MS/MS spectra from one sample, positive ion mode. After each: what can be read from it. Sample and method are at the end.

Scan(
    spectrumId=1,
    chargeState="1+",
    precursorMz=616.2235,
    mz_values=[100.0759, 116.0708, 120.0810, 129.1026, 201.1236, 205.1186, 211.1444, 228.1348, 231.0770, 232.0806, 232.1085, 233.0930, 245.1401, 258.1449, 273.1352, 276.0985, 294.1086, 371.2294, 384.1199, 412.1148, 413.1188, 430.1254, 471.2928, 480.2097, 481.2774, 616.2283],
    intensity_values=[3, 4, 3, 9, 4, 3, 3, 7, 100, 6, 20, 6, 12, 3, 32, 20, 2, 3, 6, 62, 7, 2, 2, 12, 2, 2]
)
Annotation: Best ion formula, uncertain: C28H34N5O11+. Confidence 0.84. Elutes at 3.2 min.

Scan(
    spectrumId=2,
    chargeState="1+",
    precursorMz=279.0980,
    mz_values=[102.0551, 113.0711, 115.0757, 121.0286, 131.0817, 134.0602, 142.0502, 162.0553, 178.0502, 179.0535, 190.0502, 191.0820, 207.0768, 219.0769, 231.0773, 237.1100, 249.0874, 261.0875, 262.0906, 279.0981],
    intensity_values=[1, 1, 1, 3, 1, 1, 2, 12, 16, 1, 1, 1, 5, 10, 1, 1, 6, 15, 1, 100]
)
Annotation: Likely formula C13H14N2O5 ([M+H]+, ion C13H15N2O5+). Confidence 0.75. Elutes at 3.6 min.

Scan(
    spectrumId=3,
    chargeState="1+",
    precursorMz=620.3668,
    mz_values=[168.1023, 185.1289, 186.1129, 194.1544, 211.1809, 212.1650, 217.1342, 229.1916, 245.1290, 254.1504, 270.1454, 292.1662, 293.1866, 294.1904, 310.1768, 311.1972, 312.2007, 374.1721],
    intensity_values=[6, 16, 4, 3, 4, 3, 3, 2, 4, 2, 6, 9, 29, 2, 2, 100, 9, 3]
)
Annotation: Best ion formula, uncertain: C31H50N5O8+. This ion alone may not settle the call. Confidence 0.66. Elutes at 3.4 min.

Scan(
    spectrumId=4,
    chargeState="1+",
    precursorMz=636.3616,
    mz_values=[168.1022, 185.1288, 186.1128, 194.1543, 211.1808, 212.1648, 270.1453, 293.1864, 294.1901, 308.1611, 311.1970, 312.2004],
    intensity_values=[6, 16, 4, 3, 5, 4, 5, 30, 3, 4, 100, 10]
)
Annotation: Best ion formula, uncertain: C31H50N5O9+. This scan alone may not settle the call. Confidence 0.77. Elutes at 3.4 min.

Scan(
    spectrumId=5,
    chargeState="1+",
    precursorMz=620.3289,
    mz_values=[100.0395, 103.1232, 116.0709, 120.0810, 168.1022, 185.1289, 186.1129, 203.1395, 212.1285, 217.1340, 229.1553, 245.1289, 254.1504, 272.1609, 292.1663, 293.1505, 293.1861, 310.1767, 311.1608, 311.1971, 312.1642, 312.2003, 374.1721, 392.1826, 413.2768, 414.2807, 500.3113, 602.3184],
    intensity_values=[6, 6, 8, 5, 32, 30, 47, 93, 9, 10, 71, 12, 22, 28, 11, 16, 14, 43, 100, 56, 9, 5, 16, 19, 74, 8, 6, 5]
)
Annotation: Likely formula C30H45N5O9 ([M+H]+, ion C30H46N5O9+). This scan alone may not settle the call. Confidence 0.74. Elutes at 3.5 min.

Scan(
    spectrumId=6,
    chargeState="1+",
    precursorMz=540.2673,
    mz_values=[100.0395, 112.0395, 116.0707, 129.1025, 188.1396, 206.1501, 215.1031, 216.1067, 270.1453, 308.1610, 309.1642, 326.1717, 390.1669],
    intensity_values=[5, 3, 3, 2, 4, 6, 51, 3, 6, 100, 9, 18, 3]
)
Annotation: Ranked ion formulas (unconfirmed): C27H39N3NaO7+ 0.11. Small ions: 100.0395 C4H6NO2+. Elutes at 3.6 min.

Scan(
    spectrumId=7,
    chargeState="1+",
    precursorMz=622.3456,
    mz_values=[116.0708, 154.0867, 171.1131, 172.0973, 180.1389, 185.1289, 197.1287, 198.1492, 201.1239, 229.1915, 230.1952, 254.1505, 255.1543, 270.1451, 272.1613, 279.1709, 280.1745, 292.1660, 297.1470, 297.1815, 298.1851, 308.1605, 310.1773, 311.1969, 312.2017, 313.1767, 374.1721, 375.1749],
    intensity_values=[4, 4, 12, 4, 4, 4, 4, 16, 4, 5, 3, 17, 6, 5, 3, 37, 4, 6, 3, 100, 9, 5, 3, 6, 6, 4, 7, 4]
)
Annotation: Best ion formula, uncertain: C30H48N5O9+. Confidence 0.58. Elutes at 3.3 min.
Candidates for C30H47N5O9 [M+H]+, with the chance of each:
  CCCC1NC(=O)C(NC(=O)C(N)CCC(=O)O)C(C)(C)OCCCCC(C(O)CNc2ccc(CC(=O)O)cc2)NC1=O: 20%
  something else: 80%

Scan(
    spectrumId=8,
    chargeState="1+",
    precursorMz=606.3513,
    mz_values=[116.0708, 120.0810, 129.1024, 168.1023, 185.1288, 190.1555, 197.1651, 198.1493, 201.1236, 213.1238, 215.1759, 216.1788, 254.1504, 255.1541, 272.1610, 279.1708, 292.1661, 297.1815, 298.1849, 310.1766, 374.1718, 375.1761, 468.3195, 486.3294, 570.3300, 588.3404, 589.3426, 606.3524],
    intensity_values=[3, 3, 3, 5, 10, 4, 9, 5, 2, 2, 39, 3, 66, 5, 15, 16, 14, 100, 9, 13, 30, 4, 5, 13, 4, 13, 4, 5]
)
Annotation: Ranked ion formulas (unconfirmed): C28H53N3O9P+ 0.36. Neutral losses: H2O to 588.3404. Elutes at 3.2 min.

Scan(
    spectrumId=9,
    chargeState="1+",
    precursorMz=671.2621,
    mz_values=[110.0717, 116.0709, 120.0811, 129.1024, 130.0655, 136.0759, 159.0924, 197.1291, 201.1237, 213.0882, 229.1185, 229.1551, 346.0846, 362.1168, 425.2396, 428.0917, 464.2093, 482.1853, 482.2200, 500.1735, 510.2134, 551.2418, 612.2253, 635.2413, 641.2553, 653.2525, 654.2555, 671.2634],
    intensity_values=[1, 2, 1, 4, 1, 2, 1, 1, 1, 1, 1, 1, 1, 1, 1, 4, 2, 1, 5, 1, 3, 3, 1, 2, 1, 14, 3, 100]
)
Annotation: Neutral losses: H2O to 653.2525, 2 H2O to 635.2413. Small ions: 136.0759 C8H10NO+, 130.0655 C9H8N+, 129.1024 C6H13N2O+, 120.0811 C8H10N+, 116.0709 C5H10NO2+. Elutes at 3.4 min.

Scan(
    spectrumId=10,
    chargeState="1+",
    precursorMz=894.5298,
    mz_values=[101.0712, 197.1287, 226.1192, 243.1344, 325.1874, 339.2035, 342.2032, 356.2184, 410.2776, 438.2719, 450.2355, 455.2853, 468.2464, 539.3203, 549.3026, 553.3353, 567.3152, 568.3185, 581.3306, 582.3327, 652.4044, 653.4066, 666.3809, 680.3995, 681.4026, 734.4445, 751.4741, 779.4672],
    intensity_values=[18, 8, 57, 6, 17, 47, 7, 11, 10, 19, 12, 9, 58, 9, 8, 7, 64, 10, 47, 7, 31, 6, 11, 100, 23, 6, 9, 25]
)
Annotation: Small ions: 101.0712 C4H9N2O+. Elutes at 3.6 min.

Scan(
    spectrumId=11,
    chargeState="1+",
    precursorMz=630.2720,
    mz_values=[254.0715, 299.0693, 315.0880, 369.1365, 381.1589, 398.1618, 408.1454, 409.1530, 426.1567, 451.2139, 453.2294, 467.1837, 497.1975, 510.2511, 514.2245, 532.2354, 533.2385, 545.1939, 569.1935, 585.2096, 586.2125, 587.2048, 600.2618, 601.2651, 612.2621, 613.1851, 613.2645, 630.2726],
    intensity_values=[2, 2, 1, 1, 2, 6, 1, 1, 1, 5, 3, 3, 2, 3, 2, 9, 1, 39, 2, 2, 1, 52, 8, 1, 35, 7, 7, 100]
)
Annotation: Neutral losses: H2O to 612.2621, CH2O to 600.2618. Elutes at 3.6 min.

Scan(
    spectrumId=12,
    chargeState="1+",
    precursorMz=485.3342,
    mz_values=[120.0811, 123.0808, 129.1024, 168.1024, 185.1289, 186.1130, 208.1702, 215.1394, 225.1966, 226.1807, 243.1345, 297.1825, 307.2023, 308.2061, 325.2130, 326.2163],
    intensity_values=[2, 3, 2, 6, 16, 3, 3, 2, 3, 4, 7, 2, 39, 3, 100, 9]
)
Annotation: Ranked ion formulas (unconfirmed): C24H45N4O6+ 0.12. Elutes at 3.3 min.

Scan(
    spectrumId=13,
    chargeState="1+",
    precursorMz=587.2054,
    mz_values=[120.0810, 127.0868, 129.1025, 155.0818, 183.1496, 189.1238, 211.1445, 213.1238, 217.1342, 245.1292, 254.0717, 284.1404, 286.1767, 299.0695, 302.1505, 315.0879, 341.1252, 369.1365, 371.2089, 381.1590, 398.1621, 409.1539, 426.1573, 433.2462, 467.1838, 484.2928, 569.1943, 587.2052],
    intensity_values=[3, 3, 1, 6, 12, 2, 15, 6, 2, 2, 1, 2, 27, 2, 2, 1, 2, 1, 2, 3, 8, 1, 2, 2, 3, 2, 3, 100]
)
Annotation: Best ion formula, uncertain: C32H32ClN4O5+. Confidence 0.58. Elutes at 3.2 min.

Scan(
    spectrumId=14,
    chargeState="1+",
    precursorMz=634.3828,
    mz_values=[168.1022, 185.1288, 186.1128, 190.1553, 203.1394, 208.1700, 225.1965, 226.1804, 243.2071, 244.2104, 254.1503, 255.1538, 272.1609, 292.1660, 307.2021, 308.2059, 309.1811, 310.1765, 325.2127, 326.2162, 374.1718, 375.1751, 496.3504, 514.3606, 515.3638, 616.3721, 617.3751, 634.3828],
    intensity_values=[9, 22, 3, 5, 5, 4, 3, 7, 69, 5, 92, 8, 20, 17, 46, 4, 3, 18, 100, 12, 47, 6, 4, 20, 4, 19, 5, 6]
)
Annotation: Neutral losses: H2O to 616.3721. Elutes at 3.6 min.

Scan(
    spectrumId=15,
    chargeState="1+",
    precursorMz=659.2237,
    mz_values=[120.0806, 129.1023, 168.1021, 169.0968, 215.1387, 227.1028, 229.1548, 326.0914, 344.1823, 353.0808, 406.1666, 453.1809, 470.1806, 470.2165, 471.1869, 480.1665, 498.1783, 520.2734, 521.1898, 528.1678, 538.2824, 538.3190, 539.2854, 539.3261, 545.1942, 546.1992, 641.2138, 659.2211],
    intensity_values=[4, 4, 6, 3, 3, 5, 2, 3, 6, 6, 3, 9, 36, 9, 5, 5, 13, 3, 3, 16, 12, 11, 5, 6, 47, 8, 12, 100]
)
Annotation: Ranked ion formulas (unconfirmed): C36H39N2O6S2+ 0.43; C35H35N2O11+ 0.34; C36H31N6O7+ 0.09. Neutral losses: H2O to 641.2138. Small ions: 129.1023 C6H13N2O+, 120.0806 C8H10N+. Elutes at 3.4 min.

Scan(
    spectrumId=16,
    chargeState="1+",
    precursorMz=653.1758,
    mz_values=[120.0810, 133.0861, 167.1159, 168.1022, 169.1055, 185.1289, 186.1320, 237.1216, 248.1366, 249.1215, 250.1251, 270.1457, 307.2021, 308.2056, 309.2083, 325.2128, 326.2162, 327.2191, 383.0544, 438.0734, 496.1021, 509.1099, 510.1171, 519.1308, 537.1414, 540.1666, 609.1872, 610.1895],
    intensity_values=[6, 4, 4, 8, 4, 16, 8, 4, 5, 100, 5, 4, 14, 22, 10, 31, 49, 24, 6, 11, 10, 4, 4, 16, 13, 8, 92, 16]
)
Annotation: Ranked ion formulas (unconfirmed): C27H33N4O13S+ 0.08. Neutral losses: CO2 to 609.1872. Small ions: 120.0810 C8H10N+. Elutes at 3.7 min.

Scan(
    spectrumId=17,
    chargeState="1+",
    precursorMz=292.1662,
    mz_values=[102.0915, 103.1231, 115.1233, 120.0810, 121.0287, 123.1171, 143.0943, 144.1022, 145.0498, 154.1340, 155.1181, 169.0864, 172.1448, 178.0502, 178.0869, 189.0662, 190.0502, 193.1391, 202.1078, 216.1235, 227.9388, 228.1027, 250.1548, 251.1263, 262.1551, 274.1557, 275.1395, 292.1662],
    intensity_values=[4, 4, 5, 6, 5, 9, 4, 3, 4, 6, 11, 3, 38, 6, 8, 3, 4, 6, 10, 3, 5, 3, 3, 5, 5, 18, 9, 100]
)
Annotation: Best ion formula, uncertain: C15H22N3O3+. Confidence 0.77. Elutes at 3.4 min.

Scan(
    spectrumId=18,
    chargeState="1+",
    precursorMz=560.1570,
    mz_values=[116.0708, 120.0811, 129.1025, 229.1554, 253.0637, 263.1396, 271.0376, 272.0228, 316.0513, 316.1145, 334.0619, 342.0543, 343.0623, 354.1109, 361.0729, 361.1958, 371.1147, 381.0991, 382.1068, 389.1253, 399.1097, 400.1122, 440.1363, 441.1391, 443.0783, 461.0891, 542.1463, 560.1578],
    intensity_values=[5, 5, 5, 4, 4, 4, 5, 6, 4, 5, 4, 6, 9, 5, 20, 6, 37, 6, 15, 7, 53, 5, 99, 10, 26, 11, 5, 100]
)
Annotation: Ranked ion formulas (unconfirmed): C27H30NO10S+ 0.14. Small ions: 129.1025 C6H13N2O+, 120.0811 C8H10N+. Elutes at 3.1 min.

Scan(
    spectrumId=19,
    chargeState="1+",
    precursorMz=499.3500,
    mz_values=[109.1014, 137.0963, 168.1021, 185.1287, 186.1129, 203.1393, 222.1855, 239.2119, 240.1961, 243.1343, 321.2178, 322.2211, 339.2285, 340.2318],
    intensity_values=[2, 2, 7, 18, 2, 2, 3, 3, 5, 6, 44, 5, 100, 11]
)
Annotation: Ranked ion formulas (unconfirmed): C23H52N2O7P+ 0.14; C25H47N4O6+ 0.09. Elutes at 3.6 min.

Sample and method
Organism or sample type: Streptomyces sp.
MS platform: Q Exactive
Material: culture extract
Medium: ISP-2 agar
Extract: methanol
Time: 14 days
Method: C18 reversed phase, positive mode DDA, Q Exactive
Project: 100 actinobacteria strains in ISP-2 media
